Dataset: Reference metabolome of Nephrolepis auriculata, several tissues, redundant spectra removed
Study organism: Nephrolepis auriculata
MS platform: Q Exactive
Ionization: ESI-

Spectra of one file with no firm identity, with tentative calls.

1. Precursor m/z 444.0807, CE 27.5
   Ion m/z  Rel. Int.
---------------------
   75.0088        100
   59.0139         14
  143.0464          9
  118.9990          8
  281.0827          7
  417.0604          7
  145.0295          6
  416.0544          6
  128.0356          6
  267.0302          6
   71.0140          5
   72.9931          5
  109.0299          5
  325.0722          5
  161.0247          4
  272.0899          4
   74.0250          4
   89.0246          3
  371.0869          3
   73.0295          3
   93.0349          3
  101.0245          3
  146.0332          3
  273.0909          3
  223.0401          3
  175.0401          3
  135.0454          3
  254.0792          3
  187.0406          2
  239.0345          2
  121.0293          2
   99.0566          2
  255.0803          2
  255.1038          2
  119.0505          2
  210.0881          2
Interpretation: Fragments with one fitting formula: 143.0464 C5H7N2O3-, 128.0356 C5H6NO3-, 75.0088 C2H3O3-, 59.0139 C2H3O2-.

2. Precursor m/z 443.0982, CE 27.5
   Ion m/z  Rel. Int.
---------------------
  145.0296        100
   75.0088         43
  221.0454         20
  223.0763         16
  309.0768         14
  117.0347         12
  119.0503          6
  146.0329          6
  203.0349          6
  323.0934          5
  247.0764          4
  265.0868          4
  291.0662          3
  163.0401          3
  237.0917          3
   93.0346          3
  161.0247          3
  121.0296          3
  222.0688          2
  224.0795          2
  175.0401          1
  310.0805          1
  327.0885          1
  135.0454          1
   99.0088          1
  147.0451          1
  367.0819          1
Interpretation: Tentative composition C22H19O10-. Confidence 0.58.
Peak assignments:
75.0088 = C2H3O3-
117.0347 = C8H5O-
119.0503 = C8H7O-
145.0296 = C9H5O2-
203.0349 = C11H7O4-
221.0454 = C11H9O5-
223.0763 = C15H11O2-
323.0934 = C19H15O5-

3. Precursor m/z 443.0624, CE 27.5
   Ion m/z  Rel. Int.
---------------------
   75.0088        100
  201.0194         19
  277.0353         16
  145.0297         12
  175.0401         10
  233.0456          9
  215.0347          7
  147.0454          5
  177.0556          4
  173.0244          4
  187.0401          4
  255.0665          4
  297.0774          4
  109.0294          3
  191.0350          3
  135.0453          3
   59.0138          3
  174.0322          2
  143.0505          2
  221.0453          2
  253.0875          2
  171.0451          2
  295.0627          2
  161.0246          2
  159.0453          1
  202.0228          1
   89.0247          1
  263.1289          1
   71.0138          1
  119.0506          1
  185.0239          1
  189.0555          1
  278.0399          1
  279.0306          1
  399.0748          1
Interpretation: Tentative composition C21H15O11-. Confidence 0.66.
Peak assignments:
75.0088 = C2H3O3-
145.0297 = C9H5O2-
147.0454 = C9H7O2-
175.0401 = C10H7O3-
177.0556 = C10H9O3-
215.0347 = C12H7O4-
233.0456 = C12H9O5-
277.0353 = C13H9O7-

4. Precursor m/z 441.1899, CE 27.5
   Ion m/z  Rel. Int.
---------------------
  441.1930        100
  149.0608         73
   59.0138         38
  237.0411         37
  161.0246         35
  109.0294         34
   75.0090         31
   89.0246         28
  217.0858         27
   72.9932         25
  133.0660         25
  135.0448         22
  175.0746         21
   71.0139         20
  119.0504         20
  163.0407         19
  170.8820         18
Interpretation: Fragments with one fitting formula: 133.0660 C9H9O-, 89.0246 C3H5O3-, 75.0090 C2H3O3-, 72.9932 C2HO3-, 71.0139 C3H3O2-, 59.0138 C2H3O2-. Often a marker: 89.0246 (lactate); isomers are possible.

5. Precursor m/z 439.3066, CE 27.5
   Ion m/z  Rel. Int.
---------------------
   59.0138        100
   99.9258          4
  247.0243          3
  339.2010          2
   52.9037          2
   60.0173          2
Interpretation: Tentative composition C25H43O6-. Confidence 0.81.
Peak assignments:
59.0138 = C2H3O2-

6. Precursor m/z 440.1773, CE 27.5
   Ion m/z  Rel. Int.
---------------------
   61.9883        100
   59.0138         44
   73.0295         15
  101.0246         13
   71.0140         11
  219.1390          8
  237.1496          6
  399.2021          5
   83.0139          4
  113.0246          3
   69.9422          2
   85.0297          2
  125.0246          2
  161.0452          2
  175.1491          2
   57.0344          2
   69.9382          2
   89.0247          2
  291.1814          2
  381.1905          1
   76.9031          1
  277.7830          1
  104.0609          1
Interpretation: Fragments with one fitting formula: 101.0246 C4H5O3-, 73.0295 C3H5O2-, 71.0140 C3H3O2-, 59.0138 C2H3O2-.

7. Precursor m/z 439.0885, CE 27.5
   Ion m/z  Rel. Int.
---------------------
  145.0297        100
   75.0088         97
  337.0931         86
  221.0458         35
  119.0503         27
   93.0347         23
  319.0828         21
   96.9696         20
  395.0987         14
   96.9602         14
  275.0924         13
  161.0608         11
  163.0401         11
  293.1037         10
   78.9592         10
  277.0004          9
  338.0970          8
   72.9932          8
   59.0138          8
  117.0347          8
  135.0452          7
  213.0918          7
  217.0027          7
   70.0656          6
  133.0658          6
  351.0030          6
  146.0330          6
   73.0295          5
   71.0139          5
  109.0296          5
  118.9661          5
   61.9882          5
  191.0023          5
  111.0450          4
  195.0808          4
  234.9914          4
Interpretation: Losses from the precursor: CO2 to 395.0987. Fragments with one fitting formula: 119.0503 C8H7O-, 117.0347 C8H5O-, 93.0347 C6H5O-, 75.0088 C2H3O3-, 73.0295 C3H5O2-, 72.9932 C2HO3-, 59.0138 C2H3O2-. Often a marker: 93.0347 (phenolate); isomers are possible.

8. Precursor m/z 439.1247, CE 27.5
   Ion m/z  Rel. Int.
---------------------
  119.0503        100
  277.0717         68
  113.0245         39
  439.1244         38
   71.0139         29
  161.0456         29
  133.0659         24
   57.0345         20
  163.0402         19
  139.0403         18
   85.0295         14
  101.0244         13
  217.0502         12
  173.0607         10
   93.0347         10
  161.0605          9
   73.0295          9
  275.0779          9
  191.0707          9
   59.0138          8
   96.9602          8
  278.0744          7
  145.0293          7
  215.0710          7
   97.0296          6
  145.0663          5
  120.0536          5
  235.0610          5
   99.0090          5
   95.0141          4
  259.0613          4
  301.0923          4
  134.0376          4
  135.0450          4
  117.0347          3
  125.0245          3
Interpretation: Tentative composition C20H23O11-. Confidence 0.90.
Peak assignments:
57.0345 = C3H5O-
59.0138 = C2H3O2-
71.0139 = C3H3O2-
73.0295 = C3H5O2-
85.0295 = C4H5O2-
93.0347 = C6H5O-
95.0141 = C5H3O2-
97.0296 = C5H5O2-
99.0090 = C4H3O3-
101.0244 = C4H5O3-
113.0245 = C5H5O3-
119.0503 = C8H7O-
133.0659 = C9H9O-
139.0403 = C7H7O3-
145.0293 = C9H5O2-
145.0663 = C10H9O-
161.0456 = C6H9O5-
161.0605 = C10H9O2-
163.0402 = C9H7O3-
173.0607 = C11H9O2-
235.0610 = C12H11O5-
275.0779 = C11H15O8-
277.0717 = C14H13O6-
439.1244 = C20H23O11- (precursor)

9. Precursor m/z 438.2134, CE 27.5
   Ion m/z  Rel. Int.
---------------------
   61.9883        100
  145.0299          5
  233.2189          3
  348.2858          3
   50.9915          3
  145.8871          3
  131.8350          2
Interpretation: Tentative composition C22H32NO8-. Confidence 0.74.
Peak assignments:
145.0299 = C9H5O2-

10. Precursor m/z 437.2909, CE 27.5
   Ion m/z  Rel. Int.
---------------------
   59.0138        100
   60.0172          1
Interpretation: Tentative composition C25H41O6-. Confidence 0.80.
Peak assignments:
59.0138 = C2H3O2-

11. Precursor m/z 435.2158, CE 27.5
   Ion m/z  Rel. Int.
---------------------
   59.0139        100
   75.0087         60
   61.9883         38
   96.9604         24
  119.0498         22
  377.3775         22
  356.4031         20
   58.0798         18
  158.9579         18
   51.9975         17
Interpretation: Fragments with one fitting formula: 75.0087 C2H3O3-, 59.0139 C2H3O2-.

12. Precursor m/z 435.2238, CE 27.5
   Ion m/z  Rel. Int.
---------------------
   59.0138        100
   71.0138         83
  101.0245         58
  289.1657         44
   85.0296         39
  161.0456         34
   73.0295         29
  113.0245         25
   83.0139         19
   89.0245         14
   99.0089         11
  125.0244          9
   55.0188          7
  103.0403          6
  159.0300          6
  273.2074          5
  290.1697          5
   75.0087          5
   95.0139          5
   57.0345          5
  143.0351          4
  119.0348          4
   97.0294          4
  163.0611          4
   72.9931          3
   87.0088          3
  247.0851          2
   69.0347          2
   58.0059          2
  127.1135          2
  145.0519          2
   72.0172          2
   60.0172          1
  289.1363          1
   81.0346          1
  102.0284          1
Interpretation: [M-H]- of C20H36O10; a weak lead is C=CC(CCCCC)OC1OC(COC2OC(C)C(O)C(O)C2O)C(O)C(O)C1O or something close to it. Confidence 0.51.
Structure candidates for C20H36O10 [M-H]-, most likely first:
C=CC(CCCCC)OC1OC(COC2OC(C)C(O)C(O)C2O)C(O)C(O)C1O: 35%
other: 65%
Peak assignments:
55.0188 = C3H3O-
57.0345 = C3H5O-
59.0138 = C2H3O2-
71.0138 = C3H3O2-
73.0295 = C3H5O2-
75.0087 = C2H3O3-
83.0139 = C4H3O2-
85.0296 = C4H5O2-
89.0245 = C3H5O3-
95.0139 = C5H3O2-
99.0089 = C4H3O3-
101.0245 = C4H5O3-
103.0403 = C4H7O3-
113.0245 = C5H5O3-
119.0348 = C4H7O4-
125.0244 = C6H5O3-
143.0351 = C6H7O4-
159.0300 = C6H7O5-
161.0456 = C6H9O5-
273.2074 = C15H29O4-
289.1657 = C14H25O6-

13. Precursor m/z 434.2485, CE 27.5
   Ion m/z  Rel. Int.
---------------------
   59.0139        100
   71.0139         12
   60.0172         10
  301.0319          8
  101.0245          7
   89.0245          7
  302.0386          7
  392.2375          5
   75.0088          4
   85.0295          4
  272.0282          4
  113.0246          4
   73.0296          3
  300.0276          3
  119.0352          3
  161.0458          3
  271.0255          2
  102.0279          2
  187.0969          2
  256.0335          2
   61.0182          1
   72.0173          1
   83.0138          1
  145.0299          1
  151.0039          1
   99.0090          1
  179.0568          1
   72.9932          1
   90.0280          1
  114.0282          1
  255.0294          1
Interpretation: Tentative formulas, best first: C23H36N3O3S-, score 0.29. Fragments with one fitting formula: 101.0245 C4H5O3-, 89.0245 C3H5O3-, 71.0139 C3H3O2-, 59.0139 C2H3O2-.

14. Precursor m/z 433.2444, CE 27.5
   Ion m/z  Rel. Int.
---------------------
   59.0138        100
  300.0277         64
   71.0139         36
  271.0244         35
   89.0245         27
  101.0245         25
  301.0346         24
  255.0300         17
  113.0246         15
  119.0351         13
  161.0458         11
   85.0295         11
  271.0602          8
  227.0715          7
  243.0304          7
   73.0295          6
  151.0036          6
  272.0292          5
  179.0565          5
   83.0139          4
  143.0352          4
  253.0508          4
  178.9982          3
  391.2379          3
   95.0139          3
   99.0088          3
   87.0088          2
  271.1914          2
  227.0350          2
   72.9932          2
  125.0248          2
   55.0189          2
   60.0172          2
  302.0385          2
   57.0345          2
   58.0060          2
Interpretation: Tentative composition C21H37O9-. Confidence 0.81.
Peak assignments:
59.0138 = C2H3O2-
71.0139 = C3H3O2-
73.0295 = C3H5O2-
83.0139 = C4H3O2-
85.0295 = C4H5O2-
89.0245 = C3H5O3-
101.0245 = C4H5O3-
113.0246 = C5H5O3-
119.0351 = C4H7O4-
161.0458 = C6H9O5-
179.0565 = C6H11O6-
227.0715 = C14H11O3-

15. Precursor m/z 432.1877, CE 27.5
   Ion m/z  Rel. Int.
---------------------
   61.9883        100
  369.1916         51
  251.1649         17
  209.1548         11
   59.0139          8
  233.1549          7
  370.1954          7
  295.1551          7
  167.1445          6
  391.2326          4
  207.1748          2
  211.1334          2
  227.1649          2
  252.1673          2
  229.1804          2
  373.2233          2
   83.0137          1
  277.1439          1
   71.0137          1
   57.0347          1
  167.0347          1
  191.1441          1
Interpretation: Fragments with one fitting formula: 167.1445 C11H19O-, 59.0139 C2H3O2-.
